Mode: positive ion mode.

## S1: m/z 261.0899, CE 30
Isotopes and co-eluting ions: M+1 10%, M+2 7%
56.0503 6 C3H6N+
70.0658 48 C4H8N+ (C6H9NO4S lost)
84.0449 10 C4H6NO+ (C6H11NO3S lost)
86.0969 48 C5H12N+ (C5H5NO4S lost)
104.0531 8 C4H10NS+ (C6H7NO4 lost)
107.0494 26 C7H7O+ (C3H10N2O3S lost)
130.0499 23 C5H8NO3+ (C5H9NOS lost)
132.1018 6 C6H14NO2+ (C4H3NO2S lost)
136.0756 10 C8H10NO+ (C2H7NO3S lost)
146.0269 25 C5H8NO2S+ (C5H9NO2 lost)
147.0762 72 C5H11N2O3+ (C5H6OS lost)
153.9989 10
167.0813 91 C8H11N2O2+ (C2H6O2S lost)
168.0847 7
195.0762 84 C9H11N2O3+ (CH6OS lost)
196.0796 8
213.0867 22 C9H13N2O4+ (CH4S lost)
214.0972 100
215.0850 6 C9H15N2O2S+ (CH2O2 lost)
215.1008 14
217.0639 8 C8H13N2O3S+ (C2H4O lost)
242.0924 7
Assignment: Best ion formula, uncertain: C10H17N2O4S+. This spectrum alone may not be enough to confirm it. Estimated probability 0.76. It comes off at 253 s.

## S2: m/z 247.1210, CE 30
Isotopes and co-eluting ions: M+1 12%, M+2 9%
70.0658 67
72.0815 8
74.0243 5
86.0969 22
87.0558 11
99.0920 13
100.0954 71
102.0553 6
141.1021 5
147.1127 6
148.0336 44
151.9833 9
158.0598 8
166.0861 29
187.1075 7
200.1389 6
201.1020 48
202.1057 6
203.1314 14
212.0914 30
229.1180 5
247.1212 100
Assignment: Losses from the precursor: CO2 to 203.1314. Fragments with one fitting formula: 147.1127 C6H15N2O2+, 102.0553 C4H8NO2+, 99.0920 C5H11N2+, 87.0558 C3H7N2O+, 86.0969 C5H12N+, 74.0243 C2H4NO2+, 72.0815 C4H10N+, 70.0658 C4H8N+. Commonly read as 86.0969 (leucine or isoleucine immonium), 70.0658 (proline immonium), though other structures fit. It comes off at 260 s.

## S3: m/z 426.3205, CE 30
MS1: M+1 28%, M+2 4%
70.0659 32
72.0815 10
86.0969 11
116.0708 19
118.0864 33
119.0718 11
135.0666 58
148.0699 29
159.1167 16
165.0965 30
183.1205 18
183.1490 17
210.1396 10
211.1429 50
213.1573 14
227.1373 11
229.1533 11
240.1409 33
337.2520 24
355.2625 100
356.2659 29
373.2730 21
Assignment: Best ion formula, uncertain: C24H44NO5+. It comes off at 236 s.

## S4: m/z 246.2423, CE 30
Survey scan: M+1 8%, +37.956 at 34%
70.0658 17 C4H8N+ (C10H24O2 lost)
72.0815 8 C4H10N+ (C10H22O2 lost)
81.0341 24
86.0969 89 C5H12N+ (C9H20O2 lost)
87.1003 5
88.0221 7
89.0424 4
97.0764 4
102.0375 23
109.1014 7 C8H13+ (C6H19NO2 lost)
120.0809 9
127.1117 4 C8H15O+ (C6H17NO lost)
128.1069 4 C7H14NO+ (C7H18O lost)
132.0113 5
132.1019 12 C6H14NO2+ (C8H18 lost)
160.0426 4
181.0969 30
182.1008 4
199.1795 4
201.1048 6
226.1798 6
246.2423 100 C14H32NO2+ precursor
Assignment: Best ion formula, uncertain: C14H32NO2+. Estimated probability 0.88. It comes off at 228 s.

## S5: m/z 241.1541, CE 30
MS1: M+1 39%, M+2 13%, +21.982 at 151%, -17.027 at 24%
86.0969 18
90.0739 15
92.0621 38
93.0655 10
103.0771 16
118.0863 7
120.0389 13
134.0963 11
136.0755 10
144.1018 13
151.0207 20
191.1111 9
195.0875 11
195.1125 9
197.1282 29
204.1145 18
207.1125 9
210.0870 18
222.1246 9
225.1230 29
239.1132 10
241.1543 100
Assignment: Losses from the precursor: C2H6O to 195.1125. Fragments with one fitting formula: 134.0963 C9H12N+, 118.0863 C5H12NO2+, 86.0969 C5H12N+. Commonly read as 86.0969 (leucine or isoleucine immonium), though other structures fit. It comes off at 243 s.

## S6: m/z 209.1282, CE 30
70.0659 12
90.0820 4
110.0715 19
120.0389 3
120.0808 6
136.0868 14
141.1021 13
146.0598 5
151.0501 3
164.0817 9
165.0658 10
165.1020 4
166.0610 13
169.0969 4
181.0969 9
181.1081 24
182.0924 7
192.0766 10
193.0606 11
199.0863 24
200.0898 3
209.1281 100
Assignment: Best ion formula, uncertain: C11H17N2O2+. This spectrum alone may not be enough to confirm it. The spectrum may be mixed. It comes off at 239 s.

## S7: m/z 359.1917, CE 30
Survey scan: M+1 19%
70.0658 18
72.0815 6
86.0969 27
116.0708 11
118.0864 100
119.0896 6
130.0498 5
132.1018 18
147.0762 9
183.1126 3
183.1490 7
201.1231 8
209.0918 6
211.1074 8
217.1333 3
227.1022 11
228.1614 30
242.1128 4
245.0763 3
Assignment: Tentative formulas, best first: C15H27N4O6+ 0.30. Fragments with one fitting formula: 147.0762 C5H11N2O3+, 130.0498 C5H8NO3+, 118.0864 C5H12NO2+, 116.0708 C5H10NO2+, 86.0969 C5H12N+, 72.0815 C4H10N+, 70.0658 C4H8N+. Commonly read as 86.0969 (leucine or isoleucine immonium), 70.0658 (proline immonium), though other structures fit. It comes off at 254 s.

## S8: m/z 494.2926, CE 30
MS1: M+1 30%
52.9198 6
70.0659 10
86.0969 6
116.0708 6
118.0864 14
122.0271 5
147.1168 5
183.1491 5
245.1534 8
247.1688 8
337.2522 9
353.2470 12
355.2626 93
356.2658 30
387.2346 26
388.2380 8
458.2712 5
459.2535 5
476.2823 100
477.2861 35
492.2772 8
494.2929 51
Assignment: Losses from the precursor: H2O to 476.2823. Fragments with one fitting formula: 118.0864 C5H12NO2+, 116.0708 C5H10NO2+, 86.0969 C5H12N+, 70.0659 C4H8N+. It comes off at 237 s.

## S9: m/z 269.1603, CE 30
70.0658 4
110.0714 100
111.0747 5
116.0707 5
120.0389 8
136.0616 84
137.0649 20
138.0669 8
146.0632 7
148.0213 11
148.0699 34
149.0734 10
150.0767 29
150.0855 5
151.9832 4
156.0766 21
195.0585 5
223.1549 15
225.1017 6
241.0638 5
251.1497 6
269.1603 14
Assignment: [M+H]+ of C12H20N4O3; a weak lead is Histidinyl-Isoleucine, CCC(C)C(NC(=O)C(N)Cc1c[nH]cn1)C(=O)O or something close to it. The spectrum may be mixed. It comes off at 250 s.

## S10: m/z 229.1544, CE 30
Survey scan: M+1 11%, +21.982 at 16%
70.0658 21 C4H8N+ (C7H13NO3 lost)
72.0815 4 C4H10N+ (C7H11NO3 lost)
85.0401 3
86.0969 48 C5H12N+ (C6H9NO3 lost)
116.0707 65 C5H10NO2+ (C6H11NO lost)
117.0740 4
141.1021 49 C7H13N2O+ (C4H8O2 lost)
142.1054 4
169.0969 35 C8H13N2O2+ (C3H8O lost)
170.1003 3
183.1126 6 C9H15N2O2+ (C2H6O lost)
211.1074 100
212.1110 14
229.1543 11 C11H21N2O3+ precursor
Assignment: Composition C11H21N2O3+; not identified further. Class: Carboxylic acids and derivatives. Estimated probability 0.98. It comes off at 232 s.

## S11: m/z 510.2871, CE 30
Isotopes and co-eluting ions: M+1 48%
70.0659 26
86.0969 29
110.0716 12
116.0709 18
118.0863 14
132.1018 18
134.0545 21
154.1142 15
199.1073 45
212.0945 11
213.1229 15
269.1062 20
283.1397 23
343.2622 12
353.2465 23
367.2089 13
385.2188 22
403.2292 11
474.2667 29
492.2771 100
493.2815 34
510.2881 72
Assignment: Losses from the precursor: H2O to 492.2771, 2 H2O to 474.2667. Fragments with one fitting formula: 118.0863 C5H12NO2+, 116.0709 C5H10NO2+, 86.0969 C5H12N+, 70.0659 C4H8N+. Commonly read as 86.0969 (leucine or isoleucine immonium), 70.0659 (proline immonium), though other structures fit. It comes off at 259 s.

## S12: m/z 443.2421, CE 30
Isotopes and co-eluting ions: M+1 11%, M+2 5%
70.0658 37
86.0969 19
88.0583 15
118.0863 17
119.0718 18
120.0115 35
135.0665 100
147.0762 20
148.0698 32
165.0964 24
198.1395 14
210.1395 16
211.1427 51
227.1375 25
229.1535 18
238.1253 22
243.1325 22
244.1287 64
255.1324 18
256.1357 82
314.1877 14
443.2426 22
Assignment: Fragments with one fitting formula: 147.0762 C5H11N2O3+, 118.0863 C5H12NO2+, 86.0969 C5H12N+, 70.0658 C4H8N+. Commonly read as 86.0969 (leucine or isoleucine immonium), 70.0658 (proline immonium), though other structures fit. It comes off at 250 s.

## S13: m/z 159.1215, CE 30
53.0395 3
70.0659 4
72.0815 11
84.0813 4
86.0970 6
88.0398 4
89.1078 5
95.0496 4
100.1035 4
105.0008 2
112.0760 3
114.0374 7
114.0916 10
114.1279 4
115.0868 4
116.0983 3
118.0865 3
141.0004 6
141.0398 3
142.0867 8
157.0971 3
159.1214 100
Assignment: Fragments with one fitting formula: 89.1078 C4H13N2+. It comes off at 238 s.

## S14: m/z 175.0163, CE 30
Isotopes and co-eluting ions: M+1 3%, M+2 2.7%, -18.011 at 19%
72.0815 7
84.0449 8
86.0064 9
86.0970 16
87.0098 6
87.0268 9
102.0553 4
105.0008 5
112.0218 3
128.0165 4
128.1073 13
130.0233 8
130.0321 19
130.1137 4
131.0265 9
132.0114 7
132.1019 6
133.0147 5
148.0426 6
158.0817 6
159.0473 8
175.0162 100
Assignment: Losses from the precursor: HNCO to 132.0114, CO2 to 131.0265. Fragments with one fitting formula: 84.0449 C4H6NO+. Commonly read as 84.0449 (glutamate or glutamine fragment), though other structures fit. It comes off at 236 s.

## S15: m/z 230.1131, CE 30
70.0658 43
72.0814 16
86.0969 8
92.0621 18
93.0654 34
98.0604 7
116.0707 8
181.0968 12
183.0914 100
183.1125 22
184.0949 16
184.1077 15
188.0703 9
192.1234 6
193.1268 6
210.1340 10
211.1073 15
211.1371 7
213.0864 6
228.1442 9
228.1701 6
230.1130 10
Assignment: Best ion formula, uncertain: C9H16N3O4+. May be an in-source fragment. The spectrum may be mixed. It comes off at 261 s.

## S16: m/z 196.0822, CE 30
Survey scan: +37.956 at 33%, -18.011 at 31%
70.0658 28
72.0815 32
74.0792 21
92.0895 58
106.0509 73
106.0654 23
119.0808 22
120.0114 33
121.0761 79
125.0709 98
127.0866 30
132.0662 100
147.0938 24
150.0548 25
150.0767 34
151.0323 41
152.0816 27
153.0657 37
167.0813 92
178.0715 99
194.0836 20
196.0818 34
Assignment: Losses from the precursor: H2O to 178.0715, CH2O2 to 150.0767, CH2O2 + H2O to 132.0662. Fragments with one fitting formula: 152.0816 C7H10N3O+, 132.0662 C5H10NO3+, 106.0509 C3H8NO3+. It comes off at 249 s.

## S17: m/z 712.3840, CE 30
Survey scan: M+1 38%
70.0657 25 C4H8N+
72.0814 30 C4H10N+
86.0969 13 C5H12N+
116.0707 22 C5H10NO2+
132.1019 11 C6H14NO2+
159.0762 8 C6H11N2O3+
183.1490 49 C10H19N2O+
187.0712 13 C7H11N2O4+
199.1075 12 C9H15N2O3+
209.1028 11
211.1438 61 C11H19N2O2+
212.0950 13 C13H12N2O+•
213.1232 8 C10H17N2O3+
215.1385 16 C10H19N2O3+
217.1180 77 C9H17N2O4+
268.1650 9 C13H22N3O3+
294.1803 14
312.1910 100
313.1948 14
383.1919 8
409.2440 10
427.2543 18
Assignment: Best ion formula, uncertain: C32H54N7O11+. Estimated probability 0.59. It comes off at 263 s.

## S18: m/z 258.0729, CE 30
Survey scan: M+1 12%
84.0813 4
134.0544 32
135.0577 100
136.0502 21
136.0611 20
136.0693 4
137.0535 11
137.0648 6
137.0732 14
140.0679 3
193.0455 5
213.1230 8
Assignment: Best ion formula, uncertain: C12H13NNaO4+. This ion alone may not settle the call. Much of the strong signal is not assigned to this ion. It comes off at 260 s.

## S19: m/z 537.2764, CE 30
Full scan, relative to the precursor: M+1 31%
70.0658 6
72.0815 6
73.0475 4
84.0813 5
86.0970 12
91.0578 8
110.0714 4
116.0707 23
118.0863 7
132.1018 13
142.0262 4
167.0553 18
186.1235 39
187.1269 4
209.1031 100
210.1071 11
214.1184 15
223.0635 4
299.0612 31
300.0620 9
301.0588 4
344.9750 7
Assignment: Fragments with one fitting formula: 118.0863 C5H12NO2+, 116.0707 C5H10NO2+, 86.0970 C5H12N+, 72.0815 C4H10N+, 70.0658 C4H8N+. It comes off at 263 s.

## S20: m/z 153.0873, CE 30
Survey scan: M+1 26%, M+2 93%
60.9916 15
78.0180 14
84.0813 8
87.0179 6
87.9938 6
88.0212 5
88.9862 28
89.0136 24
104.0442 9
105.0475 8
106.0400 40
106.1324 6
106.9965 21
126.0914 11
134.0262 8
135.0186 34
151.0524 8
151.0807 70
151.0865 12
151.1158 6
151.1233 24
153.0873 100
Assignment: Fragments with one fitting formula: 106.0400 C5H4N3+, 84.0813 C5H10N+. It comes off at 245 s.

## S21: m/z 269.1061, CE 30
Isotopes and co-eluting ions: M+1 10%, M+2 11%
83.0609 2 C4H7N2+ (C7H10N2O2S lost)
104.0532 6 C4H10NS+ (C7H7N3O2 lost)
110.0715 32 C5H8N3+ (C6H9NO2S lost)
111.0748 2
117.0370 3 C5H9OS+ (C6H8N4O lost)
138.0660 3 C6H8N3O+ (C5H9NOS lost)
146.0633 10 C6H12NOS+ (C5H5N3O lost)
147.0666 3
148.0700 33
148.0866 9 C8H10N3+ (C3H7NO2S lost)
149.0734 10
150.0767 15
150.0857 5
165.0769 3 C7H9N4O+ (C4H8OS lost)
166.0610 21 C7H8N3O2+ (C4H9NS lost)
193.1082 21 C9H13N4O+ (C2H4OS lost)
196.0901 14 C9H14N3S+ (C2H3NO2 lost)
221.1030 41 C10H13N4O2+ (CH4S lost)
222.1067 4
241.1114 13 C10H17N4OS+ (CO lost)
252.0797 10 C11H14N3O2S+ (NH3 lost)
269.1062 100 C11H17N4O2S+ precursor
Assignment: C11H17N4O2S+; most likely C11H16N4O2S as [M+H]+. No structure assigned. Estimated probability 0.71. It comes off at 232 s.

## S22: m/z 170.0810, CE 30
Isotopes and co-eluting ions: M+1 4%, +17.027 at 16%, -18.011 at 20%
58.0660 36 C3H8N+ (C5H4O3 lost)
70.0659 4
72.0815 4 C4H10N+ (C4H2O3 lost)
96.0812 6 C6H10N+ (C2H2O3 lost)
113.1075 3
126.0914 6 C7H12NO+ (CO2 lost)
134.0600 7 C8H8NO+ (2 H2O lost)
152.0705 100 C8H10NO2+ (H2O lost)
153.0738 10
153.1385 3
154.1225 9
170.0810 44 C8H12NO3+ precursor
Assignment: [M+H]+ of C8H11NO3; best candidate, uncertain: pyridoxine, Cc1ncc(CO)c(CO)c1O. Estimated probability 0.64. It comes off at 236 s.
Ranked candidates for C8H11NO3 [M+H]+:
64% pyridoxine, Cc1ncc(CO)c(CO)c1O
36% not listed

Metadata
Source: Mus musculus gut microbiota
MS platform: Thermo Q Exactive Orbitrap
Treatment: 13C-inulin
Material: culture medium of fecal microbiota
Time: 24 h
Dose: 4 g/L
Method: HILIC positive mode
Sample metadata: chromatography: HILIC; SeQuant ZIC-HILIC (150 x 2.1mm, 5um)
Study: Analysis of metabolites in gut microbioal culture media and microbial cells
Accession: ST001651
